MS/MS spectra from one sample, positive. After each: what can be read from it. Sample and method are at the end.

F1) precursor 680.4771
above 50% of base peak: 663.4523 [C42H64O4P+ (NH3 lost)] | below 15%: 551.3313 [C34H48O4P+],607.3931 [C38H56O4P+ (C4H11N lost)],663.4069,680.4701
Annotation: [M+NH4]+ of C42H63O4P, probably Tris(2,4-di-tert-butylphenyl)phosphate, CC(C)(C)c1ccc(OP(=O)(Oc2ccc(C(C)(C)C)cc2C(C)(C)C)Oc2ccc(C(C)(C)C)cc2C(C)(C)C)c(C(C)(C)C)c1. Likely class: Organic phosphoric acids and derivatives. Confidence 0.71. RT = 554 s.
Structure candidates for C42H63O4P [M+NH4]+, most likely first: Tris(2,4-di-tert-butylphenyl)phosphate, CC(C)(C)c1ccc(OP(=O)(Oc2ccc(C(C)(C)C)cc2C(C)(C)C)Oc2ccc(C(C)(C)C)cc2C(C)(C)C)c(C(C)(C)C)c1 (71%) | tris(3,5-ditert-butylphenyl) phosphate, CC(C)(C)c1cc(OP(=O)(Oc2cc(C(C)(C)C)cc(C(C)(C)C)c2)Oc2cc(C(C)(C)C)cc(C(C)(C)C)c2)cc(C(C)(C)C)c1 (4%) | none of these (25%)

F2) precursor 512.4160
above 50% of base peak: 495.3893 [C26H55O8+ (NH3 lost)],512.4158 [C26H58NO8+ precursor] | below 15%: 133.0856 [C6H13O3+],177.1142,221.1383,301.2756,327.2005 [C14H31O8+],451.3591,494.2154
Annotation: Likely formula C26H54O8 ([M+NH4]+, ion C26H58NO8+). Likely class: Organooxygen compounds. Confidence 0.85. RT = 556 s.
Structure candidates for C26H54O8 [M+NH4]+, most likely first: Dodecylheptaglycol, CCCCCCCCCCCCOCCOCCOCCOCCOCCOCCOCCO (47%) | none of these (53%)

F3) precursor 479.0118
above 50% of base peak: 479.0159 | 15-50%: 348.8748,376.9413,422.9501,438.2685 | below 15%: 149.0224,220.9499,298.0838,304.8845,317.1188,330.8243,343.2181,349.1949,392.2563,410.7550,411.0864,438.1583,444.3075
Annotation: Likely inorganic or metal-containing ion. This scan alone may not settle the call. Confidence 0.73. RT = 542 s

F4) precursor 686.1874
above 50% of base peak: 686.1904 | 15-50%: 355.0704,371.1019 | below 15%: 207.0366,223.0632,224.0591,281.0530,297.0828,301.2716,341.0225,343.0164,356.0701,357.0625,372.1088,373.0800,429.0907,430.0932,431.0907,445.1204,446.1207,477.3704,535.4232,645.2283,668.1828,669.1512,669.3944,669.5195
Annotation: Likely siloxane background ion. Confidence 0.95. RT = 554 s

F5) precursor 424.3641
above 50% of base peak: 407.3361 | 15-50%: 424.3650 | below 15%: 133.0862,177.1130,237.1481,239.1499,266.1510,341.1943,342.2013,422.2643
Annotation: Mass differences fit NH3 to 407.3361. Small ions: 133.0862 C6H13O3+. Formula: undetermined. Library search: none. RT = 558 s

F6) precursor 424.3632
above 50% of base peak: 407.3384 [C22H47O6+ (NH3 lost)] | 15-50%: 342.1997,424.3611 [C22H50NO6+ precursor] | below 15%: 89.0584,133.0857,239.1488 [C10H23O6+],341.2027,383.2287,389.2642
Annotation: Best ion formula, uncertain: C22H50NO6+. This spectrum alone may not be enough to confirm it. Confidence 0.64. RT = 553 s.
Structure candidates for C22H46O6 [M+NH4]+, most likely first: Laureth-5, CCCCCCCCCCCCOCCOCCOCCOCCOCCO (41%) | none of these (59%)

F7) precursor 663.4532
above 50% of base peak: 663.4551 [C42H64O4P+ precursor] | 15-50%: 607.3909 [C38H56O4P+ (C4H8 lost)] | below 15%: 495.2657 [C30H40O4P+],551.3282 [C34H48O4P+]
Annotation: [M+H]+ of C42H63O4P, probably Tris(2,4-di-tert-butylphenyl)phosphate, CC(C)(C)c1ccc(OP(=O)(Oc2ccc(C(C)(C)C)cc2C(C)(C)C)Oc2ccc(C(C)(C)C)cc2C(C)(C)C)c(C(C)(C)C)c1. Likely class: Organic phosphoric acids and derivatives. Confidence 0.77. RT = 566 s.
Structure candidates for C42H63O4P [M+H]+, most likely first: Tris(2,4-di-tert-butylphenyl)phosphate, CC(C)(C)c1ccc(OP(=O)(Oc2ccc(C(C)(C)C)cc2C(C)(C)C)Oc2ccc(C(C)(C)C)cc2C(C)(C)C)c(C(C)(C)C)c1 (77%) | none of these (23%)

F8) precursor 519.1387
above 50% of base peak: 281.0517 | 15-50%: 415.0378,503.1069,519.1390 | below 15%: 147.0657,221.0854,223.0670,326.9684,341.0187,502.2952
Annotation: Likely siloxane background ion. Confidence 0.95. RT = 553 s

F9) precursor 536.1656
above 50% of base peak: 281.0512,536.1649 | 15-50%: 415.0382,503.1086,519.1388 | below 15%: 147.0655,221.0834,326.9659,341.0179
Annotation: Likely siloxane background ion. Confidence 0.95. RT = 546 s

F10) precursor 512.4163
above 50% of base peak: 495.3886 [C26H55O8+ (NH3 lost)],512.4146 [C26H58NO8+ precursor] | below 15%: 89.0584,133.0861 [C6H13O3+],177.1120,301.2769,327.1996 [C14H31O8+],407.3347 [C22H47O6+],451.3604
Annotation: Tentatively Dodecylheptaglycol, CCCCCCCCCCCCOCCOCCOCCOCCOCCOCCOCCO or a related isomer (C26H54O8, [M+NH4]+). Likely class: Organooxygen compounds. Confidence 0.57. RT = 551 s.
Structure candidates for C26H54O8 [M+NH4]+, most likely first: Dodecylheptaglycol, CCCCCCCCCCCCOCCOCCOCCOCCOCCOCCOCCO (57%) | none of these (43%)

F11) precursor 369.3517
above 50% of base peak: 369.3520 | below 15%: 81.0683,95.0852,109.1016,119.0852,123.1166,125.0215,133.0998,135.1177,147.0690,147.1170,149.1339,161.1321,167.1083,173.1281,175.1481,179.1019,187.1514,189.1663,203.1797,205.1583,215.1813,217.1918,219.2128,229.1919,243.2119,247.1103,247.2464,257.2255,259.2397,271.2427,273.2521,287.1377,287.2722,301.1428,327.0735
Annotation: Ion formula C27H45+; adduct and structure open. RT = 550 s

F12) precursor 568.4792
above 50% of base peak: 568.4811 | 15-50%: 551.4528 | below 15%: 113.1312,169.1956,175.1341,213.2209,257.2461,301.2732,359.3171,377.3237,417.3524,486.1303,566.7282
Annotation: Mass differences fit NH3 to 551.4528. Small ions: 169.1956 C12H25+. Formula: undetermined. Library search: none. RT = 551 s

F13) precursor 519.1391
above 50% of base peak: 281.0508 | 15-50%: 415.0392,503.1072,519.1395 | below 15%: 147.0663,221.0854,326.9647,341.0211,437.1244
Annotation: Likely siloxane background ion. Confidence 0.95. RT = 558 s

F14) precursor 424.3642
above 50% of base peak: 407.3368 [C22H47O6+ (NH3 lost)] | 15-50%: 342.2058,424.3630 [C22H50NO6+ precursor] | below 15%: 133.0865,177.1130,239.1499 [C10H23O6+],301.2753,341.2004,383.1444,383.2288
Annotation: [M+NH4]+ of C22H46O6; probably Laureth-5, CCCCCCCCCCCCOCCOCCOCCOCCOCCO or a near isomer. This scan alone may not settle the call. Confidence 0.71. RT = 565 s.
Structure candidates for C22H46O6 [M+NH4]+, most likely first: Laureth-5, CCCCCCCCCCCCOCCOCCOCCOCCOCCO (71%) | none of these (29%)

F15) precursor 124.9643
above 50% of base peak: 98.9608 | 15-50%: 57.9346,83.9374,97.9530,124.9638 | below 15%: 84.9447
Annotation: Likely inorganic or metal-containing ion. Confidence 0.80. RT = 564 s

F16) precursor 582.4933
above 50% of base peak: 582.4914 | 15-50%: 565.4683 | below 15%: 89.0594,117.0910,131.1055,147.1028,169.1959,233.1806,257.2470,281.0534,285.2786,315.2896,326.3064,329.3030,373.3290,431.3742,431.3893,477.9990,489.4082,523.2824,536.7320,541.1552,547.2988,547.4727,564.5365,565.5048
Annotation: Mass differences fit NH3 to 565.4683. Small ions: 89.0594 C4H9O2+. Formula: undetermined. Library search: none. RT = 556 s

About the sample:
Species: Escherichia coli
MS platform: TripleTOF 6600
Run details: time: 24 h (stationary phase); strain: W3110
Dataset: Multi-omics of E coli W3110 microbeMASST submission
